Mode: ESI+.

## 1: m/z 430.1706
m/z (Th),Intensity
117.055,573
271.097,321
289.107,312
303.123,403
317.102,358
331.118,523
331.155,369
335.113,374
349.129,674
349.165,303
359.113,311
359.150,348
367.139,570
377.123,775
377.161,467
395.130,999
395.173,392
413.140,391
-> Likely formula C19H24O10 ([M+NH4]+, ion C19H28NO10+). It comes off at 4.5 min.
Peak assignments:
  m/z 117.055 C5H9O3+
  m/z 271.097 C16H15O4+
  m/z 289.107 C16H17O5+
  m/z 303.123 C17H19O5+
  m/z 317.102 C17H17O6+
  m/z 331.118 C18H19O6+
  m/z 335.113 C17H19O7+
  m/z 349.129 C18H21O7+
  m/z 359.113 C19H19O7+
  m/z 367.139 C18H23O8+
  m/z 377.123 C19H21O8+

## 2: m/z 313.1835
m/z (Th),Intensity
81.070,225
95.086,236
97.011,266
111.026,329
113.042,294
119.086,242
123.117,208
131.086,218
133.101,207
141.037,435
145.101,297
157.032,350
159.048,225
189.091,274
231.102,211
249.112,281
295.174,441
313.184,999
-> Ion formula probably C17H29O3S+. This scan alone may not settle the call. It comes off at 4.5 min.
Peak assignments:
  m/z 81.070 C6H9+
  m/z 95.086 C7H11+
  m/z 97.011 C5H5S+
  m/z 111.026 C6H7S+
  m/z 113.042 C6H9S+
  m/z 119.086 C9H11+
  m/z 123.117 C9H15+
  m/z 131.086 C10H11+
  m/z 133.101 C10H13+
  m/z 141.037 C7H9OS+
  m/z 145.101 C11H13+
  m/z 157.032 C7H9O2S+
  m/z 159.048 C7H11O2S+
  m/z 295.174 C17H27O2S+
  m/z 313.184 C17H29O3S+ precursor

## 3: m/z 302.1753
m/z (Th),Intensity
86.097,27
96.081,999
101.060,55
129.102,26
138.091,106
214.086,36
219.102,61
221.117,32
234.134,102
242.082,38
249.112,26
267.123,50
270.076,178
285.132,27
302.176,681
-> Ion formula probably C18H24NO3+. It comes off at 4.6 min.
Peak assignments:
  m/z 96.081 C6H10N+
  m/z 101.060 C5H9O2+
  m/z 138.091 C8H12NO+
  m/z 219.102 C13H15O3+
  m/z 302.176 C18H24NO3+ precursor

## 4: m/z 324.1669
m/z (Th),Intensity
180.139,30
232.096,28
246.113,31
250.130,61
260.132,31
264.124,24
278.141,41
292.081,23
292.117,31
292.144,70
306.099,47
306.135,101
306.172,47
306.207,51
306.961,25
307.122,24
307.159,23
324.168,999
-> Unknown. It comes off at 4.6 min.

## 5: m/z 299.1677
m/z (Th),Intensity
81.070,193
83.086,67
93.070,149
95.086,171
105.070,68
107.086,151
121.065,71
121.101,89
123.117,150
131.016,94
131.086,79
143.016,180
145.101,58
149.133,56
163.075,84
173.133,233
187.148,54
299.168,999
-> Ion formula probably C16H27O3S+. It comes off at 4.6 min.
Peak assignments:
  m/z 81.070 C6H9+
  m/z 83.086 C6H11+
  m/z 93.070 C7H9+
  m/z 95.086 C7H11+
  m/z 105.070 C8H9+
  m/z 107.086 C8H11+
  m/z 121.065 C8H9O+
  m/z 121.101 C9H13+
  m/z 123.117 C9H15+
  m/z 131.016 C5H7O2S+
  m/z 131.086 C10H11+
  m/z 143.016 C6H7O2S+
  m/z 145.101 C11H13+
  m/z 149.133 C11H17+
  m/z 163.075 C10H11O2+
  m/z 173.133 C13H17+
  m/z 187.148 C14H19+
  m/z 299.168 C16H27O3S+ precursor

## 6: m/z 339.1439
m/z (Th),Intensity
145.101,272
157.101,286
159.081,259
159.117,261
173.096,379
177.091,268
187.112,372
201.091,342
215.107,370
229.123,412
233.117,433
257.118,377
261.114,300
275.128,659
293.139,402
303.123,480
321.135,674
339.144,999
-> Likely formula C17H22O7 ([M+H]+, ion C17H23O7+). It comes off at 4.6 min.
Possible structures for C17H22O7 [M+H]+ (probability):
  CC1C(=O)OC2CC3(C)C4(CC=O)CCCOC(=O)C3(OC4O)C21: 0.08
  Oidiodendrolide B, COC1OC(=O)CC2(O)C3(C)CCCC4(C)C(=O)OC(C43)C3OC132: 0.06
  none of these: 0.86
Peak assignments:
  m/z 145.101 C11H13+
  m/z 157.101 C12H13+
  m/z 159.081 C11H11O+
  m/z 159.117 C12H15+
  m/z 173.096 C12H13O+
  m/z 177.091 C11H13O2+
  m/z 187.112 C13H15O+
  m/z 201.091 C13H13O2+
  m/z 215.107 C14H15O2+
  m/z 229.123 C15H17O2+
  m/z 233.117 C14H17O3+
  m/z 257.118 C16H17O3+
  m/z 275.128 C16H19O4+
  m/z 293.139 C16H21O5+
  m/z 303.123 C17H19O5+
  m/z 339.144 C17H23O7+ precursor

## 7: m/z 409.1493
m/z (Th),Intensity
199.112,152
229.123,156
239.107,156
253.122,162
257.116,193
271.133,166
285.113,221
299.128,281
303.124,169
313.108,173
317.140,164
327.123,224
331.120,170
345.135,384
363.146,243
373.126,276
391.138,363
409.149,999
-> The ion is C20H25O9+. It comes off at 4.6 min.
Peak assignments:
  m/z 199.112 C14H15O+
  m/z 229.123 C15H17O2+
  m/z 239.107 C16H15O2+
  m/z 253.122 C17H17O2+
  m/z 257.116 C16H17O3+
  m/z 271.133 C17H19O3+
  m/z 285.113 C17H17O4+
  m/z 299.128 C18H19O4+
  m/z 313.108 C18H17O5+
  m/z 327.123 C19H19O5+
  m/z 391.138 C20H23O8+
  m/z 409.149 C20H25O9+ precursor

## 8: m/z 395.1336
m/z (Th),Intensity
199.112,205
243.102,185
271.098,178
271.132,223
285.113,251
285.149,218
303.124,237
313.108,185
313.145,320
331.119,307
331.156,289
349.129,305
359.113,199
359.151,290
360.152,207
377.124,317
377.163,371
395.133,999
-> Likely formula C19H22O9 ([M+H]+, ion C19H23O9+). It comes off at 4.6 min.
Peak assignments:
  m/z 199.112 C14H15O+
  m/z 243.102 C15H15O3+
  m/z 285.113 C17H17O4+
  m/z 313.108 C18H17O5+
  m/z 349.129 C18H21O7+
  m/z 359.113 C19H19O7+
  m/z 377.124 C19H21O8+
  m/z 395.133 C19H23O9+ precursor

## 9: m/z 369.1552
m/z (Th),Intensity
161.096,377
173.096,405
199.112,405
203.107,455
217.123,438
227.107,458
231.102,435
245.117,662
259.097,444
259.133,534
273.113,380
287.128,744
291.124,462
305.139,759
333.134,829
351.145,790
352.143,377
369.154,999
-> Likely formula C18H24O8 ([M+H]+, ion C18H25O8+). It comes off at 4.7 min.
Peak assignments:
  m/z 161.096 C11H13O+
  m/z 173.096 C12H13O+
  m/z 199.112 C14H15O+
  m/z 203.107 C13H15O2+
  m/z 217.123 C14H17O2+
  m/z 227.107 C15H15O2+
  m/z 231.102 C14H15O3+
  m/z 245.117 C15H17O3+
  m/z 259.097 C15H15O4+
  m/z 259.133 C16H19O3+
  m/z 273.113 C16H17O4+
  m/z 287.128 C17H19O4+
  m/z 291.124 C16H19O5+
  m/z 305.139 C17H21O5+
  m/z 333.134 C18H21O6+
  m/z 351.145 C18H23O7+
  m/z 369.154 C18H25O8+ precursor

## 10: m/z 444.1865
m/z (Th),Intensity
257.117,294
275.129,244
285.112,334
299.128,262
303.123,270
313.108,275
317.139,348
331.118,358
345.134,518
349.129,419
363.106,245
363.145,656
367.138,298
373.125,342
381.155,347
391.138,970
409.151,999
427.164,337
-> Likely formula C20H26O10 ([M+NH4]+, ion C20H30NO10+). It comes off at 4.7 min.
Peak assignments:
  m/z 275.129 C16H19O4+
  m/z 285.112 C17H17O4+
  m/z 299.128 C18H19O4+
  m/z 303.123 C17H19O5+
  m/z 313.108 C18H17O5+
  m/z 317.139 C18H21O5+
  m/z 331.118 C18H19O6+
  m/z 345.134 C19H21O6+
  m/z 349.129 C18H21O7+
  m/z 363.145 C19H23O7+
  m/z 367.138 C18H23O8+
  m/z 381.155 C19H25O8+
  m/z 391.138 C20H23O8+

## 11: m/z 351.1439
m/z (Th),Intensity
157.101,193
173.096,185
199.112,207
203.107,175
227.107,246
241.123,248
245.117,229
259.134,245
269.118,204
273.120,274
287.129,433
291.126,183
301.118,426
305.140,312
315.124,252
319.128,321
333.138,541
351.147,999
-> Precursor loses 2 H2O to 315.124, CH2O2 + H2O to 287.129. Fragments with one fitting formula: 157.101 C12H13+. It comes off at 4.7 min.

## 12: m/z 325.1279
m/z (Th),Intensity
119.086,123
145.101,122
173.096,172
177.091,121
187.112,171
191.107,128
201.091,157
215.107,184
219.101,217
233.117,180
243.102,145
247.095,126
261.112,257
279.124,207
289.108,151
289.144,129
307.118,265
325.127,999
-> Likely formula C16H20O7 ([M+H]+, ion C16H21O7+). It comes off at 4.7 min.
Peak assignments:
  m/z 119.086 C9H11+
  m/z 145.101 C11H13+
  m/z 173.096 C12H13O+
  m/z 177.091 C11H13O2+
  m/z 187.112 C13H15O+
  m/z 191.107 C12H15O2+
  m/z 201.091 C13H13O2+
  m/z 215.107 C14H15O2+
  m/z 219.101 C13H15O3+
  m/z 233.117 C14H17O3+
  m/z 243.102 C15H15O3+
  m/z 261.112 C15H17O4+
  m/z 279.124 C15H19O5+
  m/z 289.108 C16H17O5+
  m/z 307.118 C16H19O6+
  m/z 325.127 C16H21O7+ precursor

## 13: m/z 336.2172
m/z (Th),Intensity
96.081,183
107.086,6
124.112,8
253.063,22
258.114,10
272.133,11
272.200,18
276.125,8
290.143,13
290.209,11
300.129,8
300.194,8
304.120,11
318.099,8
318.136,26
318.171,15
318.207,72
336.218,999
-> Likely formula C19H29NO4 ([M+H]+, ion C19H30NO4+). It comes off at 4.7 min.
Peak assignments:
  m/z 96.081 C6H10N+
  m/z 124.112 C8H14N+
  m/z 272.200 C18H26NO+
  m/z 318.207 C19H28NO3+
  m/z 336.218 C19H30NO4+ precursor

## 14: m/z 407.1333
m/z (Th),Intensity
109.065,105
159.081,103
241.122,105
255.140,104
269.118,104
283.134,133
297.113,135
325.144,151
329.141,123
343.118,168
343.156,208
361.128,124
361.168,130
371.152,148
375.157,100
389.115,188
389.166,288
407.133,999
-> Ion formula probably C20H23O9+. It comes off at 4.7 min.
Peak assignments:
  m/z 109.065 C7H9O+
  m/z 159.081 C11H11O+
  m/z 241.122 C16H17O2+
  m/z 269.118 C17H17O3+
  m/z 283.134 C18H19O3+
  m/z 297.113 C18H17O4+
  m/z 343.118 C19H19O6+
  m/z 361.128 C19H21O7+
  m/z 407.133 C20H23O9+ precursor

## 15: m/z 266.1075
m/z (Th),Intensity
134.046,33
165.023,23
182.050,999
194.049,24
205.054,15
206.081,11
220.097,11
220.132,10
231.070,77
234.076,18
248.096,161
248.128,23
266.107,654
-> Likely CSc1nc(NCC=C(C)CO)c2[nH]cnc2n1 (C11H15N5OS, [M+H]+). Likely class: Imidazopyrimidines. It comes off at 4.7 min.
Possible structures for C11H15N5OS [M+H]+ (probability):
  CSc1nc(NCC=C(C)CO)c2[nH]cnc2n1: 0.80
  none of these: 0.20
Peak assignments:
  m/z 182.050 C6H8N5S+ (*Nc1nc(SC)nc2nc[nH]c12)
  m/z 231.070 C11H11N4S+
  m/z 248.096 C11H14N5S+
  m/z 266.107 C11H16N5OS+ precursor

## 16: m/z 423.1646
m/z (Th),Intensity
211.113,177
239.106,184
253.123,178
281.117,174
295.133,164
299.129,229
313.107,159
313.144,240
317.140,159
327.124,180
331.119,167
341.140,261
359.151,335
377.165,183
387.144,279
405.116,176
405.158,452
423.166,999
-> Likely formula C21H26O9 ([M+H]+, ion C21H27O9+). Likely class: Prenol lipids. It comes off at 4.8 min.
Peak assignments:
  m/z 211.113 C15H15O+
  m/z 239.106 C16H15O2+
  m/z 253.123 C17H17O2+
  m/z 281.117 C18H17O3+
  m/z 295.133 C19H19O3+
  m/z 299.129 C18H19O4+
  m/z 313.107 C18H17O5+
  m/z 313.144 C19H21O4+
  m/z 327.124 C19H19O5+
  m/z 331.119 C18H19O6+
  m/z 387.144 C21H23O7+
  m/z 423.166 C21H27O9+ precursor

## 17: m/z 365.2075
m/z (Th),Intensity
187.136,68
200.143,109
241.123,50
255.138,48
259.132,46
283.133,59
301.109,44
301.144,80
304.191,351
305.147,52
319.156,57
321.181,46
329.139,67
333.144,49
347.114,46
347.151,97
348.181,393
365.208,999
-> Probably not a sample metabolite as such: calcium adduct ion, CaC13H33N4O5+. It comes off at 4.8 min.

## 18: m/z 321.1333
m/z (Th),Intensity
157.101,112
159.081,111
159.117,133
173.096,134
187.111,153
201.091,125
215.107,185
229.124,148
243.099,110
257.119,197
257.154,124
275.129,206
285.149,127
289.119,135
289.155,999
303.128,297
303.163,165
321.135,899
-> Ion formula probably C17H21O6+. May be an in-source fragment. It comes off at 4.9 min.

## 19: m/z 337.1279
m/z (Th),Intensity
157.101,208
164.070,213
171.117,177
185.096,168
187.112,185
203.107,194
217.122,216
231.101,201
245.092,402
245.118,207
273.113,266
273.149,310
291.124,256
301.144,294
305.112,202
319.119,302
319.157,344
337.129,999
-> Ion formula probably C17H21O7+. This scan alone may not settle the call. It comes off at 5.0 min.
Peak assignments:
  m/z 157.101 C12H13+
  m/z 171.117 C13H15+
  m/z 185.096 C13H13O+
  m/z 187.112 C13H15O+
  m/z 203.107 C13H15O2+
  m/z 217.122 C14H17O2+
  m/z 231.101 C14H15O3+
  m/z 245.118 C15H17O3+
  m/z 273.113 C16H17O4+
  m/z 291.124 C16H19O5+
  m/z 319.119 C17H19O6+
  m/z 337.129 C17H21O7+ precursor

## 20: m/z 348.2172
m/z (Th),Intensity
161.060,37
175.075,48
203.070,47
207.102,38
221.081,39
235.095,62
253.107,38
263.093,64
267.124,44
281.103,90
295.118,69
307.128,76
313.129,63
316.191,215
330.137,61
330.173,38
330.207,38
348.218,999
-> Ion formula probably C20H30NO4+. It comes off at 5.0 min.

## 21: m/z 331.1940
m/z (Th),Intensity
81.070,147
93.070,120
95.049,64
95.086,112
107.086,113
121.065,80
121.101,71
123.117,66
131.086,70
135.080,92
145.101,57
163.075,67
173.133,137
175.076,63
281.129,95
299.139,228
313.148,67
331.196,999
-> Fragments with one fitting formula: 173.133 C13H17+, 145.101 C11H13+, 131.086 C10H11+, 123.117 C9H15+, 121.101 C9H13+, 121.065 C8H9O+, 107.086 C8H11+, 95.086 C7H11+, 95.049 C6H7O+, 93.070 C7H9+, 81.070 C6H9+. It comes off at 5.0 min.

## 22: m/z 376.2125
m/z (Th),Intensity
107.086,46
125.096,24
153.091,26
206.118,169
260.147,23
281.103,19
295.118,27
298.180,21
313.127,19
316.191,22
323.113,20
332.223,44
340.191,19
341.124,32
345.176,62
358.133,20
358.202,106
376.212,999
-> Likely formula C21H29NO5 ([M+H]+, ion C21H30NO5+). It comes off at 5.0 min.
Peak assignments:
  m/z 107.086 C8H11+
  m/z 125.096 C8H13O+
  m/z 153.091 C9H13O2+
  m/z 206.118 C12H16NO2+
  m/z 298.180 C19H24NO2+
  m/z 316.191 C19H26NO3+
  m/z 332.223 C20H30NO3+
  m/z 340.191 C21H26NO3+
  m/z 358.202 C21H28NO4+
  m/z 376.212 C21H30NO5+ precursor

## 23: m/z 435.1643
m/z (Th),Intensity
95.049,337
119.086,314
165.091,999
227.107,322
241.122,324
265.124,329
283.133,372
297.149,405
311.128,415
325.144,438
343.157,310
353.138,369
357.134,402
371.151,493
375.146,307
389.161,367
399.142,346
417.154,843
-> Precursor loses H2O to 417.154, 2 H2O to 399.142. Fragments with one fitting formula: 119.086 C9H11+, 95.049 C6H7O+. It comes off at 5.0 min.

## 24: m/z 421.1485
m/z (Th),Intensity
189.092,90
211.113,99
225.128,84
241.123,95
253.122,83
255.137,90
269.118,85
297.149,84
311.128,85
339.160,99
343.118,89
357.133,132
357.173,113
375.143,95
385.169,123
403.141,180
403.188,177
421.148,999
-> Ion formula probably C19H26NaO9+. This ion alone may not settle the call. It comes off at 5.1 min.
Peak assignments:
  m/z 189.092 C12H13O2+
  m/z 211.113 C15H15O+
  m/z 225.128 C16H17O+
  m/z 241.123 C16H17O2+
  m/z 253.122 C17H17O2+
  m/z 255.137 C17H19O2+
  m/z 269.118 C17H17O3+
  m/z 343.118 C19H19O6+
  m/z 375.143 C18H24NaO7+
  m/z 421.148 C19H26NaO9+ precursor

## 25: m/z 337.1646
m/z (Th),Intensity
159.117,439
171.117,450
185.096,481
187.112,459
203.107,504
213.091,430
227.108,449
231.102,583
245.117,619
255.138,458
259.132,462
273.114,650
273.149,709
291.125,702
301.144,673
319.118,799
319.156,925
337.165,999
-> Likely formula C18H24O6 ([M+H]+, ion C18H25O6+). It comes off at 5.1 min.
Peak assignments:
  m/z 159.117 C12H15+
  m/z 171.117 C13H15+
  m/z 185.096 C13H13O+
  m/z 187.112 C13H15O+
  m/z 203.107 C13H15O2+
  m/z 227.108 C15H15O2+
  m/z 231.102 C14H15O3+
  m/z 245.117 C15H17O3+
  m/z 255.138 C17H19O2+
  m/z 273.149 C17H21O3+
  m/z 301.144 C18H21O4+
  m/z 337.165 C18H25O6+ precursor

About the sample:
Source given for the study: environmental samples
Instrument: Q Exactive
Study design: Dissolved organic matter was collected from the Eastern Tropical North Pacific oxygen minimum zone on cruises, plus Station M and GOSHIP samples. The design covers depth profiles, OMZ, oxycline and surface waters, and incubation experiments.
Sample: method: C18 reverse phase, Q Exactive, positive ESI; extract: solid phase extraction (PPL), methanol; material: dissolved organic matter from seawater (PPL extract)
Title: Lab ETNP 2017 and 2018
